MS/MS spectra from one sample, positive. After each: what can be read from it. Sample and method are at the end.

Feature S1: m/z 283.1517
mz:177.088 ab:10000 C7H9N6+; mz:207.099 ab:7910 C8H11N6O+ (loss of C3H8O2); mz:283.148 ab:1216 precursor; mz:208.102 ab:1143; mz:96.056 ab:363; mz:253.141 ab:311; mz:133.066 ab:303; mz:178.059 ab:286; mz:240.029 ab:258; mz:145.064 ab:233
Call: Ion formula probably C11H19N6O3+. Possibly formed in the source. Estimated probability 0.80. It comes off at 3.9 min.

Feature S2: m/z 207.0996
mz:177.087 ab:10000 C7H9N6+ (loss of CH2O); mz:184.970 ab:2320; mz:189.127 ab:2186; mz:178.086 ab:1921; mz:207.096 ab:1627
Call: Ion formula probably C8H11N6O+. Possibly formed in the source. Estimated probability 0.82. It comes off at 3.9 min.

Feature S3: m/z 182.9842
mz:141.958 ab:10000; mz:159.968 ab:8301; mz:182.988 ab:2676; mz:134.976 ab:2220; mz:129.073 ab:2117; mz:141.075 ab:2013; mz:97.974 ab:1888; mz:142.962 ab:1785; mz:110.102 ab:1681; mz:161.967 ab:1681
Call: Likely inorganic or metal-containing ion. This scan alone may not settle the call. Estimated probability 0.78. It comes off at 4.0 min.

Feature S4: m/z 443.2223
mz:443.225 ab:10000 precursor; mz:381.184 ab:1276 C14H26N6NaO5+ (loss of C2H6O2); mz:413.207 ab:1118; mz:177.090 ab:683; mz:232.132 ab:459; mz:234.182 ab:378; mz:395.415 ab:354; mz:411.206 ab:320; mz:244.089 ab:311; mz:207.095 ab:306 C6H12N6NaO+
Call: Tentatively COCOCN(COC)c1nc(N(COC)COC)nc(N(COC)COC)n1 or a related isomer (C16H32N6O7, [M+Na]+). This scan alone may not settle the call. Estimated probability 0.50. It comes off at 4.0 min.
Chance of each structure for C16H32N6O7 [M+Na]+: COCOCN(COC)c1nc(N(COC)COC)nc(N(COC)COC)n1, p=0.22; COCN(COC)c1nc(N(COC)COC)nc(N(COC)COCCO)n1 (in silico), p=0.10; other, p=0.68

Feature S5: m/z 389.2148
mz:177.088 ab:10000 C7H9N6+; mz:283.152 ab:9277 C11H19N6O3+; mz:207.099 ab:8789; mz:284.151 ab:2390; mz:253.143 ab:1147; mz:359.206 ab:1060; mz:329.191 ab:835 C13H25N6O4+ (loss of C2H4O2); mz:178.092 ab:725; mz:208.093 ab:669 C6H14N3O5+; mz:313.157 ab:416
Call: Ion C15H29N6O6+, likely [M+H]+ of C15H28N6O6; structure open. Estimated probability 0.75. It comes off at 4.1 min.
Chance of each structure for C15H28N6O6 [M+H]+: COCN(COC)c1nc(N(COC)COC)nc(N2COC(C)OC2)n1, p=0.09; COCN(CC=O)c1nc(N(COC)COC)nc(N(COC)COC)n1, p=0.06; other, p=0.85

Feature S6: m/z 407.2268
mz:207.097 ab:10000 C7H15N2O5+; mz:345.181 ab:7144; mz:177.093 ab:4175; mz:239.122 ab:3977 C8H19N2O6+; mz:283.155 ab:3643; mz:157.127 ab:2465; mz:253.142 ab:2269; mz:269.137 ab:2101; mz:363.198 ab:1876 C13H27N6O6+ (loss of C2H4O); mz:240.147 ab:1821
Call: Ion formula probably C15H31N6O7+. Estimated probability 0.63. It comes off at 4.1 min.
Chance of each structure for C15H30N6O7 [M+H]+: COCOCN(COC)c1nc(N(CO)COC)nc(N(COC)COC)n1, p=0.26; other, p=0.74

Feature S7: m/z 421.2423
mz:283.153 ab:10000; mz:359.206 ab:6670; mz:207.098 ab:4751; mz:177.089 ab:4678 C7H9N6+; mz:360.202 ab:1428 C15H28N4O6+•; mz:253.139 ab:944 C9H21N2O6+; mz:329.193 ab:822 C13H25N6O4+ (loss of C3H8O3); mz:377.222 ab:680; mz:284.153 ab:626; mz:331.220 ab:420
Call: Likely COCOCN(COC)c1nc(N(COC)COC)nc(N(COC)COC)n1 (C16H32N6O7, [M+H]+). Estimated probability 0.72. It comes off at 4.1 min.
Chance of each structure for C16H32N6O7 [M+H]+: COCOCN(COC)c1nc(N(COC)COC)nc(N(COC)COC)n1, p=0.72; other, p=0.28

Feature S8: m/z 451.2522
mz:283.151 ab:10000 C10H23N2O7+; mz:207.099 ab:9492; mz:177.089 ab:7739 C9H11N3O+•; mz:359.203 ab:5303 C14H27N6O5+ (loss of C3H8O3); mz:360.203 ab:2484; mz:377.209 ab:2063; mz:208.102 ab:2034; mz:267.115 ab:1068; mz:284.164 ab:980; mz:253.141 ab:755
Call: Ion formula probably C17H35N6O8+. Estimated probability 0.57. It comes off at 4.1 min.
Chance of each structure for C17H34N6O8 [M+H]+: COCOCN(COC)c1nc(N(COC)COC)nc(N(COC)COCOC)n1, p=0.16; other, p=0.84

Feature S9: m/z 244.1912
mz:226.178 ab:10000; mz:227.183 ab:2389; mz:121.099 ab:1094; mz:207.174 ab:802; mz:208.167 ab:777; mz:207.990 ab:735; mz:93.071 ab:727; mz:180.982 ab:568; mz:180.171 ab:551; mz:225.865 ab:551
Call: Composition C13H26NO3+; not identified further. This scan alone may not settle the call. It comes off at 4.1 min.

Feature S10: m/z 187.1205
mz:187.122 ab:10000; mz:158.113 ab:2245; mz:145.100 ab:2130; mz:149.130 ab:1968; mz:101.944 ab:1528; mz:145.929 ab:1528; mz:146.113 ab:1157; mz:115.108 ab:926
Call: Composition C10H16N2Na+; not identified further. Another ion of the same compound would help confirm this. It comes off at 4.1 min.

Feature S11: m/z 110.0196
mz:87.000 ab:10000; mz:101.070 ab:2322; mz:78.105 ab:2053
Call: Likely magnesium adduct ion: MgC2H7O2Na+. This scan alone may not settle the call. Estimated probability 0.76. It comes off at 4.1 min.

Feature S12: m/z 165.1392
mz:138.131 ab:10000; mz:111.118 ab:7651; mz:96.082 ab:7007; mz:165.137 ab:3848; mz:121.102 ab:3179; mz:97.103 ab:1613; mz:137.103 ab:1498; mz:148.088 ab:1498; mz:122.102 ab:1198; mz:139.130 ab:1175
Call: Ion formula probably C10H17N2+. This scan alone may not settle the call. It comes off at 4.2 min.

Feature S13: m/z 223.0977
mz:149.023 ab:10000 C8H5O3+ (loss of C4H10O); mz:150.028 ab:1305; mz:192.920 ab:1042; mz:163.142 ab:876; mz:178.062 ab:789; mz:149.050 ab:730; mz:189.131 ab:711; mz:211.042 ab:701; mz:139.957 ab:652; mz:199.993 ab:594
Call: Ion C12H15O4+, likely [M+H]+ of C12H14O4; structure open. Estimated probability 0.83. It comes off at 4.2 min.
Chance of each structure for C12H14O4 [M+H]+: Monobutyl phthalate, CCCCOC(=O)c1ccccc1C(=O)O, p=0.44; Diethyl phthalate, CCOC(=O)c1ccccc1C(=O)OCC, p=0.12; other, p=0.44

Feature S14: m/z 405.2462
mz:177.087 ab:10000; mz:207.099 ab:3845; mz:283.150 ab:3066; mz:297.162 ab:1865; mz:373.213 ab:1705; mz:208.101 ab:1636; mz:178.092 ab:1522; mz:151.074 ab:1087 C7H9N3O+•; mz:329.190 ab:1075; mz:291.075 ab:1053
Call: Tentatively CCOCN(COC)c1nc(N(COC)COC)nc(N(COC)COC)n1 (C16H32N6O6, [M+H]+). Estimated probability 0.67. It comes off at 4.3 min.
Chance of each structure for C16H32N6O6 [M+H]+: CCOCN(COC)c1nc(N(COC)COC)nc(N(COC)COC)n1, p=0.67; other, p=0.33

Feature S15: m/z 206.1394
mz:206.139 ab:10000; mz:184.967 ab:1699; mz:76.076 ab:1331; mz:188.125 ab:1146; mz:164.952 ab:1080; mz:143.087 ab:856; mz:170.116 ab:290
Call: Composition C9H20NO4+; not identified further. It comes off at 4.3 min.

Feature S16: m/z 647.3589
mz:615.332 ab:10000 C23H43N12O8+ (loss of CH4O); mz:583.306 ab:7178 C22H39N12O7+ (loss of C2H8O2); mz:207.096 ab:5542; mz:359.201 ab:4885; mz:177.087 ab:4448; mz:283.152 ab:4268; mz:616.328 ab:3613; mz:225.112 ab:3035; mz:585.323 ab:2996 C22H41N12O7+ (loss of C2H6O2); mz:301.163 ab:2703
Call: Tentatively COCN(COC)c1nc(NCOCNc2nc(N(COC)COC)nc(N(COC)COC)n2)nc(N(COC)COC)n1 (C24H46N12O9, [M+H]+). This scan alone may not settle the call. Estimated probability 0.51. It comes off at 4.4 min.
Chance of each structure for C24H46N12O9 [M+H]+: COCN(COC)c1nc(NCOCNc2nc(N(COC)COC)nc(N(COC)COC)n2)nc(N(COC)COC)n1, p=0.51; other, p=0.49

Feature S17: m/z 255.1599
mz:195.137 ab:10000 C12H19O2+ (loss of C2H4O2); mz:255.159 ab:9370 precursor; mz:151.148 ab:962 C11H19+; mz:196.142 ab:656; mz:149.132 ab:530 C11H17+; mz:237.147 ab:520 C14H21O3+ (loss of H2O); mz:191.141 ab:504; mz:219.143 ab:502; mz:123.081 ab:445 C8H11O+; mz:109.100 ab:430 C8H13+
Call: Ion C14H23O4+, likely [M+H]+ of C14H22O4; structure open. This scan alone may not settle the call. Estimated probability 0.73. It comes off at 4.5 min.

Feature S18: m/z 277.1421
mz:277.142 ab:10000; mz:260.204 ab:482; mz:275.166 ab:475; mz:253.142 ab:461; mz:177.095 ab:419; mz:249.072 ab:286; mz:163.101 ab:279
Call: Composition C14H22NaO4+; not identified further. Another ion of the same compound would help confirm this. It comes off at 4.5 min.

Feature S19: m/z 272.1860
mz:255.158 ab:10000 C14H23O4+ (loss of NH3); mz:195.136 ab:3767; mz:196.139 ab:1410; mz:256.163 ab:1404; mz:228.194 ab:708 C13H26NO2+ (loss of CO2); mz:139.077 ab:696; mz:183.988 ab:571; mz:105.008 ab:531; mz:125.094 ab:497; mz:179.105 ab:497 C11H15O2+ (loss of C3H11NO2)
Call: Ion formula probably C14H26NO4+. This scan alone may not settle the call. Estimated probability 0.82. It comes off at 4.5 min.

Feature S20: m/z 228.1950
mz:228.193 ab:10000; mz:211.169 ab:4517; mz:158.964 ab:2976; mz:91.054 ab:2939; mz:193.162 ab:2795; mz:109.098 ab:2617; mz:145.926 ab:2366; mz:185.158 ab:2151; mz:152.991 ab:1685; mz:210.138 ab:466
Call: Losses from the precursor: NH3 to 211.169. No formula scored well. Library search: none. It comes off at 4.5 min.

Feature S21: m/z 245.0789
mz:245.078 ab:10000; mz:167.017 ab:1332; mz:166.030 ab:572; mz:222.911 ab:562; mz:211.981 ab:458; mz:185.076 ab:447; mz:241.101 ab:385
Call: Ion formula probably C12H14NaO4+. This scan alone may not settle the call. It comes off at 4.6 min.

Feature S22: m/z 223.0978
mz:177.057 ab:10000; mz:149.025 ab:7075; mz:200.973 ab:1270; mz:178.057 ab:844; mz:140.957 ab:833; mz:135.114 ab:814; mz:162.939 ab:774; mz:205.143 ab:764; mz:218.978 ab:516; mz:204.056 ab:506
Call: Composition C12H15O4+; not identified further. This scan alone may not settle the call. Some main peaks are unassigned, so the spectrum may be mixed. It comes off at 4.6 min.

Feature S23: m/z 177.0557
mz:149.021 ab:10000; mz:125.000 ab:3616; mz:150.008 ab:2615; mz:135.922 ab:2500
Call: Composition C10H9O3+; not identified further. This scan alone may not settle the call. Some main peaks are unassigned, so the spectrum may be mixed. It comes off at 4.6 min.

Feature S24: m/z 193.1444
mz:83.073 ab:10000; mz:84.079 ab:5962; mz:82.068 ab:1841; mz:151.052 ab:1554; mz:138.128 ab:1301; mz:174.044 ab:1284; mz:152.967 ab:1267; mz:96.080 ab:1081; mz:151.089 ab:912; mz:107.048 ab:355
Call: By mass alone: 138.128 C9H16N+, 96.080 C6H10N+. No formula scored well. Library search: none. It comes off at 4.6 min.

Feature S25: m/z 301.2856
mz:240.233 ab:10000 C15H30NO+ (loss of C2H7NO); mz:301.285 ab:7461 precursor; mz:241.233 ab:1984; mz:242.237 ab:303; mz:109.095 ab:279; mz:212.881 ab:234; mz:259.979 ab:231; mz:271.148 ab:231; mz:283.258 ab:219; mz:262.153 ab:214
Call: Tentatively lauramidopropyl dimethylamine oxide, CCCCCCCCCCCC(=O)NCCC[N+](C)(C)[O-] or a related isomer (C17H36N2O2, [M+H]+). This scan alone may not settle the call. Estimated probability 0.55. It comes off at 4.6 min.
Chance of each structure for C17H36N2O2 [M+H]+: lauramidopropyl dimethylamine oxide, CCCCCCCCCCCC(=O)NCCC[N+](C)(C)[O-], p=0.55; other, p=0.45

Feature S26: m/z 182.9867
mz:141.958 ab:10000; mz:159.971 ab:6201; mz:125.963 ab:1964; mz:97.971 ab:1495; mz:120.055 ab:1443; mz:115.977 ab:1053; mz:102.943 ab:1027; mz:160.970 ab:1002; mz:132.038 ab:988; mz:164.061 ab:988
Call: Likely iron adduct ion: FeC5H7N2O2+. Estimated probability 0.70. It comes off at 4.7 min.

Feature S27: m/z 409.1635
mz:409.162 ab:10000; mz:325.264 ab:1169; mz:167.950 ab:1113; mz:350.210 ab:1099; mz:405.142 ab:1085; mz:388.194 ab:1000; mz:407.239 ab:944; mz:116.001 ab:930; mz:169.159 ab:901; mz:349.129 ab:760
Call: Ion formula probably C22H26NaO6+. Another ion of the same compound would help confirm this. It comes off at 4.7 min.

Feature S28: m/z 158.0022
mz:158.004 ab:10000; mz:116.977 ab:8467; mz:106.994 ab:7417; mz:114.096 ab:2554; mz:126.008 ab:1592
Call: Likely inorganic or metal-containing ion. This scan alone may not settle the call. Estimated probability 0.51. It comes off at 4.7 min.

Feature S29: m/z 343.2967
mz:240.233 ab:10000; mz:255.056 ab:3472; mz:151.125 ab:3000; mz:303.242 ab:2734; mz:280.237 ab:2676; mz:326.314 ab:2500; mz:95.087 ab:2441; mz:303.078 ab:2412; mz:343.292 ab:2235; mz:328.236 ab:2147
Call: Composition C19H39N2O3+; not identified further. It comes off at 4.7 min.

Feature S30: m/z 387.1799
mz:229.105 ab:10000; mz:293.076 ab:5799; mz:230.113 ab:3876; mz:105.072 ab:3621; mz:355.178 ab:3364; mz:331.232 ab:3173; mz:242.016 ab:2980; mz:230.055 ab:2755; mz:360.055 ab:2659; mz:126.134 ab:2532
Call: Ion formula probably C22H27O6+. This scan alone may not settle the call. Some main peaks are unassigned, so the spectrum may be mixed. It comes off at 4.8 min.

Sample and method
Sample origin: Homo sapiens
Instrument: maXis
Study design: Saliva from children with severe dental caries and caries-free children was profiled by untargeted LC-MS/MS to check whether small-molecule profiles differ with oral health status. The results were compared with biosynthetic gene clusters predicted from oral metagenomes.
Preparation in this study: Saliva extracted with methanol-water (4:1); reverse-phase C18 LC-MS/MS, positive electrospray ionisation, maXis QTOF; features processed with MZmine2 and GNPS.
Sample: method: C18 reverse phase, ESI positive, maXis; clinical group: healthy, caries free; extract: methanol-water (4:1); dentition stage: Primary; material: saliva
Dataset: Children Saliva
MassIVE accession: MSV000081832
